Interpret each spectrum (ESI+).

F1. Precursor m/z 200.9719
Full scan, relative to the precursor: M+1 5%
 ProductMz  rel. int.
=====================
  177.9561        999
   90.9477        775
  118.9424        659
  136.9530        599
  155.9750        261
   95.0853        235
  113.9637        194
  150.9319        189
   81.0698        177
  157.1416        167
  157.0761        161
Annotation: Likely inorganic or metal-containing ion. Confidence 0.80. Retention time: 3.1 min. CE 25.

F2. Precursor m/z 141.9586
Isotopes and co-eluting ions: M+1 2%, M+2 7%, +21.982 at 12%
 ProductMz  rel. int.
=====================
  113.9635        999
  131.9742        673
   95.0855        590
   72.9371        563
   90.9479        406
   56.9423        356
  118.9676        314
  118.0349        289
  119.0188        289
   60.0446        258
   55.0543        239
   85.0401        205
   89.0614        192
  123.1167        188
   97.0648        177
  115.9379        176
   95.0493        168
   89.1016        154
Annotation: Likely inorganic or metal-containing ion. Confidence 0.80. Retention time: 3.1 min. CE 25.

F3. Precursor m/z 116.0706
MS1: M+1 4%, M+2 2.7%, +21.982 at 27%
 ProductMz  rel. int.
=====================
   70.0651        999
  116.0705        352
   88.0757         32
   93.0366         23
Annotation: Likely formula C5H9NO2 ([M+H]+, ion C5H10NO2+). Class: Carboxylic acids and derivatives. Confidence 0.77. Retention time: 3.2 min. CE 25.
Candidates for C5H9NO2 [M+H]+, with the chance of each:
Proline, O=C(O)C1CCCN1, p=0.32
not listed, p=0.68
Peak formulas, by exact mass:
116.0705 C5H10NO2+ (precursor)
70.0651 C4H8N+ (loss of CH2O2)

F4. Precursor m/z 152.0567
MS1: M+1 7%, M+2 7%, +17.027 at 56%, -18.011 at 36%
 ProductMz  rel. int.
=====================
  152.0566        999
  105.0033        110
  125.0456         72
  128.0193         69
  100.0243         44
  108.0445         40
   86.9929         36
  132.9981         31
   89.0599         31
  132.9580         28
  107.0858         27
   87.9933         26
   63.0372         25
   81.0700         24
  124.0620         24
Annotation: Ion formula probably C5H6N5O+. The call may need more than this one scan. Retention time: 3.2 min. CE 25.

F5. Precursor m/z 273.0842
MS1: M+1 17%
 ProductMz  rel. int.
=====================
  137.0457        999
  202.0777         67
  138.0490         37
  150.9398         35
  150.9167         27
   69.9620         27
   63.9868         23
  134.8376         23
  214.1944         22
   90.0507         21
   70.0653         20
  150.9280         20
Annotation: [2M+H]+ of C5H4N4O, probably Hypoxanthine, Oc1ncnc2nc[nH]c12. Class: Imidazopyrimidines. This ion alone may not settle the call. Confidence 0.82. Retention time: 3.2 min. CE 25.
Peak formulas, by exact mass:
137.0457 C5H5N4O+

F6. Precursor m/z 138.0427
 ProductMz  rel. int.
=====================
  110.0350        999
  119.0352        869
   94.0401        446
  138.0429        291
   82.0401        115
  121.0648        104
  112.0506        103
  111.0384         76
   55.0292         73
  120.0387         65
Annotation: By mass alone: 110.0350 C4H4N3O+, 94.0401 C4H4N3+, 82.0401 C3H4N3+, 55.0292 C2H3N2+. The spectrum may be mixed. Retention time: 3.2 min. CE 25.

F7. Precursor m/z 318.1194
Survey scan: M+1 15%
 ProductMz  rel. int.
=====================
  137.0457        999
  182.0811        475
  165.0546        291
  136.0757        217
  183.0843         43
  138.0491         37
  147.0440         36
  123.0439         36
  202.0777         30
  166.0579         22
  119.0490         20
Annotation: Ranked ion formulas (unconfirmed): C14H16N5O4+ (score 0.81, explains 76%). Top candidate: [M+H]+ of C14H15N5O4. Assuming C14H16N5O4+: assigned ions: 182.0811 C9H12NO3+, 165.0546 C9H9O3+, 137.0457 C5H5N4O+, 136.0757 C8H10NO+. Retention time: 3.3 min. CE 25.

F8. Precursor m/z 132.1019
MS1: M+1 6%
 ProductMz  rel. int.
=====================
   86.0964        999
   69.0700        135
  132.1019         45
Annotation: Tentatively Isoleucine, CCC(C)C(N)C(=O)O or a related isomer (C6H13NO2, [M+H]+). Confidence 0.53. Retention time: 3.3 min. CE 25.
Candidates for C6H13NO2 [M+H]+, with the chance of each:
Isoleucine, CCC(C)C(N)C(=O)O, p=0.53
Leucine, CC(C)CC(N)C(=O)O, p=0.09
Norleucine, CCCCC(N)C(=O)O, p=0.03
not listed, p=0.35
Peak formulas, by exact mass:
132.1019 C6H14NO2+ (precursor)
86.0964 C5H12N+ (loss of CH2O2)
69.0700 C5H9+ (loss of CH5NO2)

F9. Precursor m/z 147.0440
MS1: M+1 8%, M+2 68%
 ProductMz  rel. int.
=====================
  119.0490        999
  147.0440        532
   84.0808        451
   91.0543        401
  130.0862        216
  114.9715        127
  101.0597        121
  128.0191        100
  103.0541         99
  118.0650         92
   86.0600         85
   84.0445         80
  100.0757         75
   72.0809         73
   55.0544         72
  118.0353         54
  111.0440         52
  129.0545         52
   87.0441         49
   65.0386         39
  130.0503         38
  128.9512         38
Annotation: Precursor loses CO to 119.0490. By mass alone: 103.0541 C8H7+, 100.0757 C5H10NO+, 91.0543 C7H7+, 86.0600 C4H8NO+, 84.0808 C5H10N+, 84.0445 C4H6NO+, 72.0809 C4H10N+. Commonly read as 91.0543 (benzyl or tropylium), 84.0808 (lysine or pipecolate immonium), though other structures fit. Retention time: 3.3 min. CE 25.

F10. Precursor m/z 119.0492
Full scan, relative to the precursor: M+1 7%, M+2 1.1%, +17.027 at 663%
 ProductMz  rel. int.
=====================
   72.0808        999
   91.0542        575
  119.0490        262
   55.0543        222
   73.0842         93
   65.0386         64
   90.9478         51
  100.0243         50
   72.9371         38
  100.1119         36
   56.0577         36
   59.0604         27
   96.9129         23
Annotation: Ion formula probably C8H7O+. Retention time: 3.3 min. CE 25.

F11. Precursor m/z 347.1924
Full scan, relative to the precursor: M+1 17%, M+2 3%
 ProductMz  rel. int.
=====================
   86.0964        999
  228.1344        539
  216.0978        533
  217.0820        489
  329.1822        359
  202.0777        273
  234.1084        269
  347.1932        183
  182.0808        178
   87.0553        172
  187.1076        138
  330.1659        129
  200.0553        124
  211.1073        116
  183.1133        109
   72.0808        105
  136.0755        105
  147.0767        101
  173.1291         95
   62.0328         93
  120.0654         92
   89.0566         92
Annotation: Tentatively Ile-Asn-Thr, CCC(C)C(N)C(=O)NC(CC(N)=O)C(=O)NC(C(=O)O)C(C)O or a related isomer (C14H26N4O6, [M+H]+). Class: Polypeptides. This scan alone may not settle the call. Confidence 0.51. Retention time: 3.3 min. CE 25.
Candidates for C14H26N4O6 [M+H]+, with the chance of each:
Ile-Asn-Thr, CCC(C)C(N)C(=O)NC(CC(N)=O)C(=O)NC(C(=O)O)C(C)O, p=0.38
Leu-Asn-Thr, CC(C)CC(N)C(=O)NC(CC(N)=O)C(=O)NC(C(=O)O)C(C)O, p=0.07
not listed, p=0.55
Peak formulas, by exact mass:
347.1932 C14H27N4O6+ (precursor)
330.1659 C14H24N3O6+ (loss of NH3)
329.1822 C14H25N4O5+ (loss of H2O)
234.1084 C8H16N3O5+
228.1344 C10H18N3O3+
217.0820 C8H13N2O5+
216.0978 C8H14N3O4+
211.1073 C10H15N2O3+
200.0553 C8H10NO5+
187.1076 C8H15N2O3+
183.1133 C9H15N2O2+
182.0808 C9H12NO3+
173.1291 C8H17N2O2+
147.0767 C5H11N2O3+
136.0755 C8H10NO+
120.0654 C4H10NO3+
87.0553 C3H7N2O+
86.0964 C5H12N+
72.0808 C4H10N+

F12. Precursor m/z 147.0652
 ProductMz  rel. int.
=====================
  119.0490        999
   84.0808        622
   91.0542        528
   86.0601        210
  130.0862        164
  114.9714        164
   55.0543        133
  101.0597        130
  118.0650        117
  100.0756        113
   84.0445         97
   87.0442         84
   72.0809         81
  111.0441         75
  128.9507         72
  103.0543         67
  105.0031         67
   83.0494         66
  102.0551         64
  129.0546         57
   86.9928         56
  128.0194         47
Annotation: By mass alone: 129.0546 C6H9O3+, 102.0551 C4H8NO2+, 101.0597 C5H9O2+, 87.0442 C4H7O2+, 86.0601 C4H8NO+, 84.0808 C5H10N+, 84.0445 C4H6NO+, 83.0494 C5H7O+, 55.0543 C4H7+. Commonly read as 84.0808 (lysine or pipecolate immonium), though other structures fit. The spectrum may be mixed. Retention time: 3.4 min. CE 25.

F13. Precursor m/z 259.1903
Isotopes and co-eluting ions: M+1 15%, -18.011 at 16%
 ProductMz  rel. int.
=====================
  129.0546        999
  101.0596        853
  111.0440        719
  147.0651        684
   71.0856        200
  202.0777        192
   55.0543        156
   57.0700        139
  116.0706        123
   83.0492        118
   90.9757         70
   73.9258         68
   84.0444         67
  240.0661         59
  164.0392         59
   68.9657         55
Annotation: Likely Mono(2-ethylhexyl) adipate, CCCCC(CC)COC(=O)CCCCC(=O)O or a close isomer (C14H26O4, [M+H]+). Confidence 0.82. Retention time: 3.4 min. CE 25.
Candidates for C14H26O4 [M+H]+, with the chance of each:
Mono(2-ethylhexyl) adipate, CCCCC(CC)COC(=O)CCCCC(=O)O, p=0.20
Diisobutyl adipate, CC(C)COC(=O)CCCCC(=O)OCC(C)C, p=0.04
not listed, p=0.76
Peak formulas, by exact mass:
147.0651 C6H11O4+
129.0546 C6H9O3+
111.0440 C6H7O2+
101.0596 C5H9O2+
83.0492 C5H7O+
71.0856 C5H11+
57.0700 C4H9+
55.0543 C4H7+

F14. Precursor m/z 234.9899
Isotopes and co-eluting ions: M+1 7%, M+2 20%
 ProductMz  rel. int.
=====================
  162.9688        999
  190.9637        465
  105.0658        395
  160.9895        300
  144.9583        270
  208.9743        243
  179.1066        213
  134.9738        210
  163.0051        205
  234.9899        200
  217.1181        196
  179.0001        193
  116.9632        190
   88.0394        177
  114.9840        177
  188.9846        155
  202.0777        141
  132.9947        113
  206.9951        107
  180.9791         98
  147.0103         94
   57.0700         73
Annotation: Precursor loses CO to 206.9951, CH2O2 to 188.9846, C2H2O3 to 160.9895. Retention time: 3.4 min. CE 25.

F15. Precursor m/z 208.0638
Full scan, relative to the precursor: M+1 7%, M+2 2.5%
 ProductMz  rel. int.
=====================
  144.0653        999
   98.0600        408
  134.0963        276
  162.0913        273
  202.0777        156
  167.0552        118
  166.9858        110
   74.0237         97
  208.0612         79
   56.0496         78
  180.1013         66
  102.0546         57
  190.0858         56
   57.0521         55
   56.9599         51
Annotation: Ion formula probably C7H14NO4S+. Confidence 0.86. Retention time: 3.4 min. CE 25.
Candidates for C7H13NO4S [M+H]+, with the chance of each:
N-Acetylmethionine sulfoxide, CC(=O)NC(CCS(C)=O)C(=O)O, p=0.29
not listed, p=0.71
Peak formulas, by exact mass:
144.0653 C6H10NO3+ (loss of CH4OS)
102.0546 C4H8NO2+
98.0600 C5H8NO+
74.0237 C2H4NO2+
56.0496 C3H6N+

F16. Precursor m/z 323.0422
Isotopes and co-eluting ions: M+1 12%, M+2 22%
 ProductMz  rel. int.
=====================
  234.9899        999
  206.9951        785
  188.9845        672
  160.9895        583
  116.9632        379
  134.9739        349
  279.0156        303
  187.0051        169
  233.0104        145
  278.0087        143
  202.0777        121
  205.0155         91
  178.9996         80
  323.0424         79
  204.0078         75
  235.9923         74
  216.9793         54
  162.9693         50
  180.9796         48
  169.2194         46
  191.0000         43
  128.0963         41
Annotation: Precursor loses C6H10O5 to 160.9895. Ranked ion formulas (unconfirmed): C13H12N2O6P+ (score 0.25, explains 81%). Retention time: 3.4 min. CE 25.

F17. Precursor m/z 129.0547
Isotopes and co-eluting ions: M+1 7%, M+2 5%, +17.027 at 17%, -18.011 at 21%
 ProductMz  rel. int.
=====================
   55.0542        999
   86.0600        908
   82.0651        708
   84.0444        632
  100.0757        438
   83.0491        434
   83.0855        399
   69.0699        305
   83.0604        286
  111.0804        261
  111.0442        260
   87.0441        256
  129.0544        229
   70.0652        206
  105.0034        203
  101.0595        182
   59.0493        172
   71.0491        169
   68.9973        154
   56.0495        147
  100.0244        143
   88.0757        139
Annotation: Precursor loses H2O to 111.0442, C2H2O to 87.0441, CH2O2 to 83.0491, C2H2O3 to 55.0542. By mass alone: 111.0442 C6H7O2+, 101.0595 C5H9O2+, 87.0441 C4H7O2+, 84.0444 C4H6NO+, 83.0604 C4H7N2+, 83.0491 C5H7O+, 71.0491 C4H7O+, 69.0699 C5H9+, 59.0493 C3H7O+, 56.0495 C3H6N+, 55.0542 C4H7+. Commonly read as 84.0444 (glutamate or glutamine fragment), though other structures fit. Retention time: 3.5 min. CE 25.

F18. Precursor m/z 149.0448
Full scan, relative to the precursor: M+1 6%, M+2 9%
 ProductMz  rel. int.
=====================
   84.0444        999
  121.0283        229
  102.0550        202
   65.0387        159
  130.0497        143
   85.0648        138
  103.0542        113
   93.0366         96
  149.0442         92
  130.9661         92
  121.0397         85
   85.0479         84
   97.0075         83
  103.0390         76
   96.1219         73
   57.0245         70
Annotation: By mass alone: 103.0390 C4H7O3+, 84.0444 C4H6NO+. Commonly read as 84.0444 (glutamate or glutamine fragment), though other structures fit. Retention time: 3.5 min. CE 25.

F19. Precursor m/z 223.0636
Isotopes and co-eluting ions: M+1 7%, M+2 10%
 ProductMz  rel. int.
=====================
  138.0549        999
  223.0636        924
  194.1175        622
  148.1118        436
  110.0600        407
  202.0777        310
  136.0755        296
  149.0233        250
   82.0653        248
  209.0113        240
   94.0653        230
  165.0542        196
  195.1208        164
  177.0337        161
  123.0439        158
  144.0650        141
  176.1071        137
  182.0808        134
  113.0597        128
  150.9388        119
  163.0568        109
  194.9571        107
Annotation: By mass alone: 144.0650 C6H10NO3+, 136.0755 C8H10NO+, 113.0597 C6H9O2+, 110.0600 C6H8NO+, 94.0653 C6H8N+, 82.0653 C5H8N+. Commonly read as 136.0755 (tyrosine immonium), though other structures fit. Retention time: 3.5 min. CE 25.

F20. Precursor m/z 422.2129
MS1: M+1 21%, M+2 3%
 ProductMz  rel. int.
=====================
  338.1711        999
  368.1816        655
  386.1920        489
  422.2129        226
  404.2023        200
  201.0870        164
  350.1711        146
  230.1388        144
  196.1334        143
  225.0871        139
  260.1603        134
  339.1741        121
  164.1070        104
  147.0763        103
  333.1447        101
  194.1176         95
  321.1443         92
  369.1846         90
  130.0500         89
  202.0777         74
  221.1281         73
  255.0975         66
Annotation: Ion formula probably C17H32N3O9+. Confidence 0.59. Retention time: 3.6 min. CE 25.
Candidates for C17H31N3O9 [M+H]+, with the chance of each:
CC(C)CC(NCC(=O)C(O)C(O)C(O)CO)C(=O)NC(CCC(N)=O)C(=O)O (in silico), p=0.07
CCC(C)C(NCC(=O)C(O)C(O)C(O)CO)C(=O)NC(CCC(N)=O)C(=O)O (in silico), p=0.03
not listed, p=0.90
Peak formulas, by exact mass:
422.2129 C17H32N3O9+ (precursor)
404.2023 C17H30N3O8+ (loss of H2O)
386.1920 C17H28N3O7+ (loss of 2 H2O)
368.1816 C17H26N3O6+ (loss of 3 H2O)
350.1711 C17H24N3O5+ (loss of H8O4)
338.1711 C16H24N3O5+ (loss of CH8O4)
333.1447 C17H21N2O5+ (loss of H11NO4)
321.1443 C16H21N2O5+
260.1603 C11H22N3O4+
230.1388 C11H20NO4+
225.0871 C10H13N2O4+
221.1281 C12H17N2O2+
201.0870 C8H13N2O4+
196.1334 C11H18NO2+
194.1176 C11H16NO2+
164.1070 C10H14NO+
147.0763 C5H11N2O3+
130.0500 C5H8NO3+

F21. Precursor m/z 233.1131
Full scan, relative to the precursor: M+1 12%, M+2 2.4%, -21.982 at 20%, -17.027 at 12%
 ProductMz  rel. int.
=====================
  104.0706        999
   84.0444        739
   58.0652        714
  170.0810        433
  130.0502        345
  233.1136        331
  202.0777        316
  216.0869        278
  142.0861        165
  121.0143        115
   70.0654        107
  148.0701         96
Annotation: [M+H]+ of C9H16N2O5, probably gamma-Glutamyl-2-aminobutyric acid, CCC(NC(=O)CCC(N)C(=O)O)C(=O)O. Class: Carboxylic acids and derivatives. Confidence 0.81. Retention time: 3.8 min. CE 25.
Candidates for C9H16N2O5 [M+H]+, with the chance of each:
gamma-Glutamyl-2-aminobutyric acid, CCC(NC(=O)CCC(N)C(=O)O)C(=O)O, p=0.81
not listed, p=0.19
Peak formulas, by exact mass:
233.1136 C9H17N2O5+ (precursor)
216.0869 C9H14NO5+ (loss of NH3)
170.0810 C8H12NO3+ (loss of CH5NO2)
142.0861 C7H12NO2+ (loss of C2H5NO3)
130.0502 C5H8NO3+
104.0706 C4H10NO2+
84.0444 C4H6NO+
70.0654 C4H8N+
58.0652 C3H8N+

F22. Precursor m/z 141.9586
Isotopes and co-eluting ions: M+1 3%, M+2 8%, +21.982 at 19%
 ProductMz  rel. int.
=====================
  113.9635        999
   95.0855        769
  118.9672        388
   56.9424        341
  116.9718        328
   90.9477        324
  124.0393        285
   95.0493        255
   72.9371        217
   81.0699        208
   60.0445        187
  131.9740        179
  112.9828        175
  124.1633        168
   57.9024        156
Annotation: Likely inorganic or metal-containing ion. Confidence 0.80. Retention time: 3.8 min. CE 25.

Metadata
Species: Homo sapiens
MS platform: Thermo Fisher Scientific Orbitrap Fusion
Sample: extract: methanol; material: infant stool; clinical group: maternal vitamin D deficient (25-D <20 ng/mL); vitamin d status: Low; chromatography: Reversed phase; Phenomenex Luna C18 (100 mm x 1 mm, 3-micron, 100 angstrom Pore); sample source: Infant Stool MS Ionization
Title: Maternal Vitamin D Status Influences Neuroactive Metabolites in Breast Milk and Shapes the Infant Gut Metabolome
